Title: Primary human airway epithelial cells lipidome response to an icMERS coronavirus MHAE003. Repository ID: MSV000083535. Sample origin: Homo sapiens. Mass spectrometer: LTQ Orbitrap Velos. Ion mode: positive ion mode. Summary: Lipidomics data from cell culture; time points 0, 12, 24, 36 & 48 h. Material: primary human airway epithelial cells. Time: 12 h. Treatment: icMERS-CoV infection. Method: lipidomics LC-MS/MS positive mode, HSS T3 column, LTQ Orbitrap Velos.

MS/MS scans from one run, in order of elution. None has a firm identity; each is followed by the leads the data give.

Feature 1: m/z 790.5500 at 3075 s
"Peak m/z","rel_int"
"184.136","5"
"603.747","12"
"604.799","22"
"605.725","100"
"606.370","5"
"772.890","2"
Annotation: Tentative composition C42H79NO10P+. The selected precursor is its M+2 isotope peak.

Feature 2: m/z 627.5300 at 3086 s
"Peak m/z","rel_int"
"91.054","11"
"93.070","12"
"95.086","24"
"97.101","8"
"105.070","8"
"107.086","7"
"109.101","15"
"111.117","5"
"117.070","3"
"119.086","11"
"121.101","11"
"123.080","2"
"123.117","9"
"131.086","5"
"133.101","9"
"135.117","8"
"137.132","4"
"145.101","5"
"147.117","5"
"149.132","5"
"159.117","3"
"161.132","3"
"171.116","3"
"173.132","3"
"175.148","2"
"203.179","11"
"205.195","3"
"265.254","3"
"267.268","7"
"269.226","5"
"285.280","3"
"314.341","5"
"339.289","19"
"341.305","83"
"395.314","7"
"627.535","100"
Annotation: Tentative composition C41H71O4+.
Peak assignments: m/z 91.054 C7H7+; m/z 93.070 C7H9+; m/z 95.086 C7H11+; m/z 97.101 C7H13+; m/z 105.070 C8H9+; m/z 107.086 C8H11+; m/z 109.101 C8H13+; m/z 111.117 C8H15+; m/z 119.086 C9H11+; m/z 121.101 C9H13+; m/z 123.117 C9H15+; m/z 131.086 C10H11+; m/z 133.101 C10H13+; m/z 135.117 C10H15+; m/z 137.132 C10H17+; m/z 145.101 C11H13+; m/z 147.117 C11H15+; m/z 149.132 C11H17+; m/z 203.179 C15H23+; m/z 205.195 C15H25+; m/z 267.268 C18H35O+; m/z 269.226 C20H29+; m/z 339.289 C21H39O3+; m/z 341.305 C21H41O3+; m/z 395.314 C24H43O4+; m/z 627.535 C41H71O4+ precursor

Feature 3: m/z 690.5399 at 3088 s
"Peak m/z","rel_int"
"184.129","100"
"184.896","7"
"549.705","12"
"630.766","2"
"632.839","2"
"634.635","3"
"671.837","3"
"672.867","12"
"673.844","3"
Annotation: The ion is C38H77NO7P+. This scan alone may not settle the call. Much of the strong signal is not assigned to this ion.

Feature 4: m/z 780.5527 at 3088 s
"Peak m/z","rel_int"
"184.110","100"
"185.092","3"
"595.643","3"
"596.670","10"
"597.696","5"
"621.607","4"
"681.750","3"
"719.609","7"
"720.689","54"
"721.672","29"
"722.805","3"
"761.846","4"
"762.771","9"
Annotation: Tentatively the lipid PC 36:5 (C44H78NO8P, [M+H]+). Estimated probability 0.51.
Peak assignments: m/z 184.110 C6H19NO3P+

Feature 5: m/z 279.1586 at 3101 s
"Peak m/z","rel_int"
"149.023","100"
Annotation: Ion C16H23O4+, likely [M+H]+ of C16H22O4; structure open. Likely class: Benzene and substituted derivatives. Estimated probability 0.80.
Structure candidates for C16H22O4 [M+H]+, most likely first: Dibutyl phthalate, CCCCOC(=O)c1ccccc1C(=O)OCCCC: 0.30; Diisobutyl phthalate, CC(C)COC(=O)c1ccccc1C(=O)OCC(C)C: 0.08; Octyl hydrogen phthalate, CCCCCCCCOC(=O)c1ccccc1C(=O)O: 0.07; none of these: 0.55
Peak assignments: m/z 149.023 C8H5O3+

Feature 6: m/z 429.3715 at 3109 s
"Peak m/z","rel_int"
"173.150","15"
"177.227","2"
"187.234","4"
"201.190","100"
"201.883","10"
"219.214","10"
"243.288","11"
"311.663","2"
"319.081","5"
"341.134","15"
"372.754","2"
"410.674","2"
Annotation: Likely siloxane background ion. This scan alone may not settle the call. Estimated probability 0.93.

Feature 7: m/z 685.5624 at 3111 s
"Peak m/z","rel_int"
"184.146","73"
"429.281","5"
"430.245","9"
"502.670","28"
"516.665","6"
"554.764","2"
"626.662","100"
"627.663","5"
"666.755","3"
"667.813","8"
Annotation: Likely inorganic or metal-containing ion. Estimated probability 0.80.

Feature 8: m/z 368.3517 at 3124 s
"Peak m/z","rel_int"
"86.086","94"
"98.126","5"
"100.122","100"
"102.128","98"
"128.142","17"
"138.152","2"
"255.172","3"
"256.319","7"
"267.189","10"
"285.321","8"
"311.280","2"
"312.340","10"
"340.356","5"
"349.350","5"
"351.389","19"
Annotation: Tentative composition C23H46NO2+. Much of the strong signal is not assigned to this ion.

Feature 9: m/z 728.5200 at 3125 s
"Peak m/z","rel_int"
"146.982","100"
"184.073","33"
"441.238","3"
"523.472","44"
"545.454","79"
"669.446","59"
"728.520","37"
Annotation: Ion C38H76NNaO8P+, likely [M+Na]+ of C38H76NO8P; structure open. Likely class: Glycerophospholipids. Estimated probability 0.90.
Peak assignments: m/z 146.982 C2H5NaO4P+; m/z 669.446 C35H67NaO8P+ (C3H9N lost); m/z 728.520 C38H76NNaO8P+ precursor

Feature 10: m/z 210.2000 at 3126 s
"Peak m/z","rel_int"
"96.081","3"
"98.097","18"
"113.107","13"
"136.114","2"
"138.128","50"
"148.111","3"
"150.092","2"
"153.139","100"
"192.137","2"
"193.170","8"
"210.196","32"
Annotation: Unassigned.

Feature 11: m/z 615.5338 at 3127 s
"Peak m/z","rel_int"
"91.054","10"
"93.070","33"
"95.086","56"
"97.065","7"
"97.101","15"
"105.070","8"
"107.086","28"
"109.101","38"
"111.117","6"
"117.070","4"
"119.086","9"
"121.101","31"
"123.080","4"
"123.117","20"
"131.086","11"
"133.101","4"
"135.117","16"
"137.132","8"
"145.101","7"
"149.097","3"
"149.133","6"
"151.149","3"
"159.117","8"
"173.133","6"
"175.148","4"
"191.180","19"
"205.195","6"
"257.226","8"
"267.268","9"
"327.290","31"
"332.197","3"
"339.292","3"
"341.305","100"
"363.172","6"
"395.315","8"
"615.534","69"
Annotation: Tentative composition C40H71O4+. Likely class: Glycerolipids. Estimated probability 0.87.
Peak assignments: m/z 91.054 C7H7+; m/z 93.070 C7H9+; m/z 95.086 C7H11+; m/z 97.065 C6H9O+; m/z 97.101 C7H13+; m/z 105.070 C8H9+; m/z 107.086 C8H11+; m/z 109.101 C8H13+; m/z 111.117 C8H15+; m/z 117.070 C9H9+; m/z 119.086 C9H11+; m/z 121.101 C9H13+; m/z 123.117 C9H15+; m/z 131.086 C10H11+; m/z 135.117 C10H15+; m/z 137.132 C10H17+; m/z 145.101 C11H13+; m/z 149.133 C11H17+; m/z 159.117 C12H15+; m/z 173.133 C13H17+; m/z 191.180 C14H23+; m/z 205.195 C15H25+; m/z 257.226 C19H29+; m/z 267.268 C18H35O+; m/z 327.290 C20H39O3+; m/z 341.305 C21H41O3+; m/z 395.315 C24H43O4+; m/z 615.534 C40H71O4+ precursor

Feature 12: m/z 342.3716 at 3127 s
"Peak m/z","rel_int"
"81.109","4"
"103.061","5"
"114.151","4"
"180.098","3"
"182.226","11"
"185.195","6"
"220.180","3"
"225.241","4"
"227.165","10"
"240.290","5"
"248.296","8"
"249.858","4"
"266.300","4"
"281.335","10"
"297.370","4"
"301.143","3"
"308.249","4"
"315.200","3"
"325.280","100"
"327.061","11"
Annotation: Tentative composition C22H48NO+. This scan alone may not settle the call. Much of the strong signal is not assigned to this ion.

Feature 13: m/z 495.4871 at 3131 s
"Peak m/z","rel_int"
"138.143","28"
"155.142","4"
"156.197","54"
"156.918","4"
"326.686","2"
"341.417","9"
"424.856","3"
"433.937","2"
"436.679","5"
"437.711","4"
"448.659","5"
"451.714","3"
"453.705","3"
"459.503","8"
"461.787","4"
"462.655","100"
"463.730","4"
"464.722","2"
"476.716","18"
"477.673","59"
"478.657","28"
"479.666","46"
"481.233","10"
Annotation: The ion is C31H63N2O2+. This scan alone may not settle the call.

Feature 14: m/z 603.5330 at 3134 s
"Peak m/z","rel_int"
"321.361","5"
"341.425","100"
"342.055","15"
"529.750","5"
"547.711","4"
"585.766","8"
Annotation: Tentative composition C39H71O4+. This scan alone may not settle the call. Much of the strong signal is not assigned to this ion.

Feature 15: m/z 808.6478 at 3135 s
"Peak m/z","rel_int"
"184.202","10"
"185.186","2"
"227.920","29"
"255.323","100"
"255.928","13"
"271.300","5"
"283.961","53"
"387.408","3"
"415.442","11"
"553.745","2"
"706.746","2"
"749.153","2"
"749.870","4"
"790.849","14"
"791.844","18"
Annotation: The ion is C44H90NO11+. This scan alone may not settle the call. Much of the strong signal is not assigned to this ion.

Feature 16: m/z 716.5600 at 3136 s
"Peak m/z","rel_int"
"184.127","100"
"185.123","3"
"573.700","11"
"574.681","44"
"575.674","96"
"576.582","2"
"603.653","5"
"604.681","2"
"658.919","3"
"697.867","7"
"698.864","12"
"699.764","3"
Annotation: Tentative composition C40H79NO7P+. This scan alone may not settle the call. Much of the strong signal is not assigned to this ion.
